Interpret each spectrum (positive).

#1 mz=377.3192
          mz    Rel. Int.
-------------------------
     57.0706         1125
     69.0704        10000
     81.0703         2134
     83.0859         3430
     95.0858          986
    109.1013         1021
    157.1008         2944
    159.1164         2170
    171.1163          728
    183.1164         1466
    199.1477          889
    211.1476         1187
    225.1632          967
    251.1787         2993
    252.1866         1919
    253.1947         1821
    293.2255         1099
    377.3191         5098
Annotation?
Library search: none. Formula: undetermined. Fragments with one fitting formula: 171.1163 C13H15+, 159.1164 C12H15+, 157.1008 C12H13+, 109.1013 C8H13+, 95.0858 C7H11+. tR 3826 s.

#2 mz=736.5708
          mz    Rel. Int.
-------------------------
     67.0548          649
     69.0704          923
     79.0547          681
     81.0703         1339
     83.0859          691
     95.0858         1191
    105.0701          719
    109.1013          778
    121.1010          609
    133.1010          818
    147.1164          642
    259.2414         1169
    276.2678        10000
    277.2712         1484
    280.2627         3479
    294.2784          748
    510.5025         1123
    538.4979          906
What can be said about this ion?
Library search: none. Formula: undetermined. Fragments with one fitting formula: 147.1164 C11H15+, 133.1010 C10H13+, 109.1013 C8H13+, 105.0701 C8H9+, 95.0858 C7H11+. tR 3788 s.

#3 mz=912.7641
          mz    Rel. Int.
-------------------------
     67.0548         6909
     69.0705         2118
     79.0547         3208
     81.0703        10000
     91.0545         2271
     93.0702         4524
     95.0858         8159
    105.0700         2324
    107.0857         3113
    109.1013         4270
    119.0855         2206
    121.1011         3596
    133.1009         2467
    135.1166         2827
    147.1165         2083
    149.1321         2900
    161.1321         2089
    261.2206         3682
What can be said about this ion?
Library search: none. Formula: undetermined. Fragments with one fitting formula: 161.1321 C12H17+, 149.1321 C11H17+, 147.1165 C11H15+, 135.1166 C10H15+, 133.1009 C10H13+, 119.0855 C9H11+, 109.1013 C8H13+, 107.0857 C8H11+, 105.0700 C8H9+, 95.0858 C7H11+, 93.0702 C7H9+, 91.0545 C7H7+. Possible markers: 91.0545 (benzyl or tropylium). tR 3790 s.

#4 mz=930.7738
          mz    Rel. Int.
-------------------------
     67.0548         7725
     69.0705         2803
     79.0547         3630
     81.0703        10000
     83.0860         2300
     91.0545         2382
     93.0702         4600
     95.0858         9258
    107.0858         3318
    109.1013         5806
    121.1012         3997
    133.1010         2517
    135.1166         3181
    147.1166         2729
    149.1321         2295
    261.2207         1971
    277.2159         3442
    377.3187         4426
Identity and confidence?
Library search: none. Formula: undetermined. Fragments with one fitting formula: 149.1321 C11H17+, 147.1166 C11H15+, 135.1166 C10H15+, 133.1010 C10H13+, 109.1013 C8H13+, 107.0858 C8H11+, 95.0858 C7H11+, 93.0702 C7H9+, 91.0545 C7H7+. Possible markers: 91.0545 (benzyl or tropylium). tR 3798 s.

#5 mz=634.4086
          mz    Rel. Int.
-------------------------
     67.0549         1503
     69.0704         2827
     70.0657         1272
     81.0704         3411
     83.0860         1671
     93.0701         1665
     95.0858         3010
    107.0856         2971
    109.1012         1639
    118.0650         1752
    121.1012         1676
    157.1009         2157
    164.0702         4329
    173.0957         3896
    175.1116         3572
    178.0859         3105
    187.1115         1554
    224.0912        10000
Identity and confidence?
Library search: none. Formula: undetermined. Fragments with one fitting formula: 157.1009 C12H13+, 118.0650 C8H8N+, 109.1012 C8H13+, 107.0856 C8H11+, 95.0858 C7H11+, 93.0701 C7H9+. tR 3795 s.

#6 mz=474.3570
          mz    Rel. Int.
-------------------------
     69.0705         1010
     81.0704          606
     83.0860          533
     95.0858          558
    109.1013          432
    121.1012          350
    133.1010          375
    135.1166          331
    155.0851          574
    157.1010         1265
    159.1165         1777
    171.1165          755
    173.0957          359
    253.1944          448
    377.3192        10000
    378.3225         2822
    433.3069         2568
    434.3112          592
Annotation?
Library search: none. Formula: undetermined. Fragments with one fitting formula: 171.1165 C13H15+, 159.1165 C12H15+, 157.1010 C12H13+, 155.0851 C12H11+, 95.0858 C7H11+. tR 3796 s.

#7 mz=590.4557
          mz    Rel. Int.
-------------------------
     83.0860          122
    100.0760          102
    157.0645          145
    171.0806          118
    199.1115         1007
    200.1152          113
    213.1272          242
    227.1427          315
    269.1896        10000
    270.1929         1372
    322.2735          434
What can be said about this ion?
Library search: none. Formula: undetermined. tR 3797 s.

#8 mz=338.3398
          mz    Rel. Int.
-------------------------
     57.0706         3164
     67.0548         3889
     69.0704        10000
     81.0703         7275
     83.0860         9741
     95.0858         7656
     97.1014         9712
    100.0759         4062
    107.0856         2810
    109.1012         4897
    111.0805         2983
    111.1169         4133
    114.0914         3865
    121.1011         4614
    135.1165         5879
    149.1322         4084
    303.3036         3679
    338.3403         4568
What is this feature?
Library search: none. Formula: undetermined. Fragments with one fitting formula: 135.1165 C10H15+, 114.0914 C6H12NO+, 111.1169 C8H15+, 111.0805 C7H11O+, 109.1012 C8H13+, 107.0856 C8H11+, 100.0759 C5H10NO+, 97.1014 C7H13+, 95.0858 C7H11+. tR 3826 s.

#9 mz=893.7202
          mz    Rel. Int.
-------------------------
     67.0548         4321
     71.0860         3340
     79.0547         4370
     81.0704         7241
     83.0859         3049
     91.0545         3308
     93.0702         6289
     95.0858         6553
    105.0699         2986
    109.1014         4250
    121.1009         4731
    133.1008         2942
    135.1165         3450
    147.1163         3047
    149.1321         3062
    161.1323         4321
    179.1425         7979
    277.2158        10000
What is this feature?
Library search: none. Formula: undetermined. Fragments with one fitting formula: 161.1323 C12H17+, 149.1321 C11H17+, 147.1163 C11H15+, 135.1165 C10H15+, 133.1008 C10H13+, 109.1014 C8H13+, 105.0699 C8H9+, 95.0858 C7H11+, 91.0545 C7H7+. Possible markers: 91.0545 (benzyl or tropylium). tR 3825 s.

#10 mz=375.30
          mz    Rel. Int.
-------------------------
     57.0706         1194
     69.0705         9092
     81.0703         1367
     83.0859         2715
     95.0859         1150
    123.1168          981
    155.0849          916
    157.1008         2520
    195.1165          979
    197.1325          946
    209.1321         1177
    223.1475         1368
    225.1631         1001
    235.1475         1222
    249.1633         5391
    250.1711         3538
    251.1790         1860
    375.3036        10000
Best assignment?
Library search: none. Formula: undetermined. Fragments with one fitting formula: 157.1008 C12H13+, 155.0849 C12H11+, 123.1168 C9H15+. tR 3789 s.

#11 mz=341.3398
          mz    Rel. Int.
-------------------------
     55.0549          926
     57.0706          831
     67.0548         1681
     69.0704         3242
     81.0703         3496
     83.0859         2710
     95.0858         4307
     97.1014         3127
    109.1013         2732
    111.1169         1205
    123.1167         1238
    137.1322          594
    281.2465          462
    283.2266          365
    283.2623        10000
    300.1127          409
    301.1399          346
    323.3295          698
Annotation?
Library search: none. Formula: undetermined. Fragments with one fitting formula: 137.1322 C10H17+, 123.1167 C9H15+, 111.1169 C8H15+, 109.1013 C8H13+, 97.1014 C7H13+, 95.0858 C7H11+. tR 3825 s.

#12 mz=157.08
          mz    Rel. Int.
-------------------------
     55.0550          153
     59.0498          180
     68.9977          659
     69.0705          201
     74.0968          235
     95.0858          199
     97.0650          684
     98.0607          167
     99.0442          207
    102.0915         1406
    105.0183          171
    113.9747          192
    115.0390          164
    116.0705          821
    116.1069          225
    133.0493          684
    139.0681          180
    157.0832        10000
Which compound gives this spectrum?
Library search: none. Formula: undetermined. Fragments with one fitting formula: 95.0858 C7H11+. tR 3811 s.

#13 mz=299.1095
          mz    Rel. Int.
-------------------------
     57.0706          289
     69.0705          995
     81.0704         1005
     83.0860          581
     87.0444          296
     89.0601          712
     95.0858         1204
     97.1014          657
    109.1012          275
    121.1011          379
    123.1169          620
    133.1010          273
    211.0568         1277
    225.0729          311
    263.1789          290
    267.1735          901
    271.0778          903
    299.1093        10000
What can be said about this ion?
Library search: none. Formula: undetermined. Fragments with one fitting formula: 133.1010 C10H13+, 109.1012 C8H13+, 97.1014 C7H13+, 95.0858 C7H11+, 89.0601 C4H9O2+, 87.0444 C4H7O2+. Possible markers: 89.0601 (polyethylene glycol unit). tR 3791 s.

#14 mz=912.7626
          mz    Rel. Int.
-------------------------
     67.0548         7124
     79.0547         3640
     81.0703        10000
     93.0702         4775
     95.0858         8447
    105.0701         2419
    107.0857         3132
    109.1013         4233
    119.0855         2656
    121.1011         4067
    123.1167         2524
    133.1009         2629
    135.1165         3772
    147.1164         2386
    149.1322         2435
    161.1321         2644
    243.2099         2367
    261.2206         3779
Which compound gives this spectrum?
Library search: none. Formula: undetermined. Fragments with one fitting formula: 161.1321 C12H17+, 149.1322 C11H17+, 147.1164 C11H15+, 135.1165 C10H15+, 133.1009 C10H13+, 123.1167 C9H15+, 119.0855 C9H11+, 109.1013 C8H13+, 107.0857 C8H11+, 105.0701 C8H9+, 95.0858 C7H11+, 93.0702 C7H9+. tR 3810 s.

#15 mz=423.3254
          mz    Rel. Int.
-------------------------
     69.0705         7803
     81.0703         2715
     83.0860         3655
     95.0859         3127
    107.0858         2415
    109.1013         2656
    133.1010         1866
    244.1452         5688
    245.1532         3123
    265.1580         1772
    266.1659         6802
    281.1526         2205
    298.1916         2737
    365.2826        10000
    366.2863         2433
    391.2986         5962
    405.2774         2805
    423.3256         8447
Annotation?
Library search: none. Formula: undetermined. Fragments with one fitting formula: 133.1010 C10H13+, 109.1013 C8H13+, 107.0858 C8H11+, 95.0859 C7H11+. tR 3789 s.

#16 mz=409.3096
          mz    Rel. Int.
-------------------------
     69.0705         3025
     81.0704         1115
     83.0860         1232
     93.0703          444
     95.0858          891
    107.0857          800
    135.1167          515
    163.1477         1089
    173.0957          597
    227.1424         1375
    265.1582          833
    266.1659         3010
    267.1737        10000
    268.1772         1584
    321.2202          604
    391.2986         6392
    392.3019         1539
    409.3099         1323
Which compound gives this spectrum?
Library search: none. Formula: undetermined. Fragments with one fitting formula: 163.1477 C12H19+, 135.1167 C10H15+, 107.0857 C8H11+, 95.0858 C7H11+. tR 3817 s.

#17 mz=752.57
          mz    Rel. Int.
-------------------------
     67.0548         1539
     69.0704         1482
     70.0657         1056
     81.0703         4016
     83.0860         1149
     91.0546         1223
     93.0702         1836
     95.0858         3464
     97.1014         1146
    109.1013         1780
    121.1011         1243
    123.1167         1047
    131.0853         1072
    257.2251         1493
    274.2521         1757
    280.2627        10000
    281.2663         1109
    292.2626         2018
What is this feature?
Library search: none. Formula: undetermined. Fragments with one fitting formula: 131.0853 C10H11+, 123.1167 C9H15+, 109.1013 C8H13+, 97.1014 C7H13+, 95.0858 C7H11+, 93.0702 C7H9+, 91.0546 C7H7+. tR 3818 s.

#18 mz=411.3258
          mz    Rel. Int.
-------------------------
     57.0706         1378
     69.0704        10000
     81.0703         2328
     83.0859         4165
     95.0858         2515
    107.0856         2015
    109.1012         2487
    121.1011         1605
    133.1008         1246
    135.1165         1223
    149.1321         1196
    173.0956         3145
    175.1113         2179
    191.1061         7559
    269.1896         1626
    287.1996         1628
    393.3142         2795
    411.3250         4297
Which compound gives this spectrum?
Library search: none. Formula: undetermined. Fragments with one fitting formula: 149.1321 C11H17+, 135.1165 C10H15+, 133.1008 C10H13+, 109.1012 C8H13+, 107.0856 C8H11+, 95.0858 C7H11+. tR 3799 s.

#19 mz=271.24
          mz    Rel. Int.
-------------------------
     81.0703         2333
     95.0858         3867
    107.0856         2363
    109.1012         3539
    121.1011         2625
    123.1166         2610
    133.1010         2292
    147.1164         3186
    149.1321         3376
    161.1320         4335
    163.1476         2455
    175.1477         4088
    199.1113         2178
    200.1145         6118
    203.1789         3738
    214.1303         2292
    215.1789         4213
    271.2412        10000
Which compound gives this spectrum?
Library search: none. Formula: undetermined. Fragments with one fitting formula: 163.1476 C12H19+, 161.1320 C12H17+, 149.1321 C11H17+, 147.1164 C11H15+, 133.1010 C10H13+, 123.1166 C9H15+, 109.1012 C8H13+, 107.0856 C8H11+, 95.0858 C7H11+. tR 3806 s.

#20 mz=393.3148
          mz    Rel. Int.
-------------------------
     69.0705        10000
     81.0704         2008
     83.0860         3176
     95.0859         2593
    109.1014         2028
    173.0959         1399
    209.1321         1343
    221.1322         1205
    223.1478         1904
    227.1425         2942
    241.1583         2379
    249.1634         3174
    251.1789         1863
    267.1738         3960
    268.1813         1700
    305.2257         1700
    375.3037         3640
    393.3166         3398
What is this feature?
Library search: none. Formula: undetermined. Fragments with one fitting formula: 109.1014 C8H13+, 95.0859 C7H11+. tR 3788 s.

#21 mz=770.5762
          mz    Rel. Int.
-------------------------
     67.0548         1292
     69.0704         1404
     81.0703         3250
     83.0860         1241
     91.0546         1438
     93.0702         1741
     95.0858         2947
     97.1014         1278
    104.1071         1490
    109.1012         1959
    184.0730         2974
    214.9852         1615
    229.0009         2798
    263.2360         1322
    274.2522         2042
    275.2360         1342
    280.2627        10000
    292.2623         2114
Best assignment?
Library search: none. Formula: undetermined. Fragments with one fitting formula: 109.1012 C8H13+, 104.1071 C5H14NO+, 97.1014 C7H13+, 95.0858 C7H11+, 93.0702 C7H9+. tR 3802 s.

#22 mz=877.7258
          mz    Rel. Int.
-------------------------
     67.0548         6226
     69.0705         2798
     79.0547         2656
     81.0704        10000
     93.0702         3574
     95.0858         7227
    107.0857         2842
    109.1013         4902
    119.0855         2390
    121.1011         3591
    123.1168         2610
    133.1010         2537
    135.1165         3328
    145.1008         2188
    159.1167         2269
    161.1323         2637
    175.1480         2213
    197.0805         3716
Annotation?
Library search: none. Formula: undetermined. Fragments with one fitting formula: 161.1323 C12H17+, 159.1167 C12H15+, 145.1008 C11H13+, 135.1165 C10H15+, 133.1010 C10H13+, 123.1168 C9H15+, 119.0855 C9H11+, 109.1013 C8H13+, 107.0857 C8H11+, 95.0858 C7H11+, 93.0702 C7H9+. tR 3791 s.

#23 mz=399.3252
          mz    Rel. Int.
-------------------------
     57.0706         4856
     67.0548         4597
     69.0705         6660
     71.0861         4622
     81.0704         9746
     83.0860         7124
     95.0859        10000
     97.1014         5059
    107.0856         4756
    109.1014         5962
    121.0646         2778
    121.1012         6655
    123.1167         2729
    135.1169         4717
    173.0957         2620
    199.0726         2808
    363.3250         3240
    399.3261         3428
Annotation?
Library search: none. Formula: undetermined. Fragments with one fitting formula: 135.1169 C10H15+, 123.1167 C9H15+, 121.0646 C8H9O+, 109.1014 C8H13+, 107.0856 C8H11+, 97.1014 C7H13+, 95.0859 C7H11+. tR 3801 s.

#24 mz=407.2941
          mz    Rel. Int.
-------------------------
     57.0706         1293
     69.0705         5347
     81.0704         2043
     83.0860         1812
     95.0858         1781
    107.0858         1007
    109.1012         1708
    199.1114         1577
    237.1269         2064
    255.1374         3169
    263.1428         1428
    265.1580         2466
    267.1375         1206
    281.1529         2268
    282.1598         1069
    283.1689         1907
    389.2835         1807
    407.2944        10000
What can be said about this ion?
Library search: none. Formula: undetermined. Fragments with one fitting formula: 109.1012 C8H13+, 107.0858 C8H11+, 95.0858 C7H11+. tR 3797 s.

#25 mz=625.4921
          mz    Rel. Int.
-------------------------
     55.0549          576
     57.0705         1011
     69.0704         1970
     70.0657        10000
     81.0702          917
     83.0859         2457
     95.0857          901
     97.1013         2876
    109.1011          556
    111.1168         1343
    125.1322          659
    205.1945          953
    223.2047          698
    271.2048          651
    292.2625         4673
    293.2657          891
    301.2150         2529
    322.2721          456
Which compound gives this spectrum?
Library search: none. Formula: undetermined. Fragments with one fitting formula: 125.1322 C9H17+, 111.1168 C8H15+, 109.1011 C8H13+, 97.1013 C7H13+, 95.0857 C7H11+, 81.0702 C6H9+. tR 3814 s.

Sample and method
Species: Aspergillus wentii
Instrument: Q Exactive
Title: FAC-MS A terreus
Tags: FAC-MS
Accession: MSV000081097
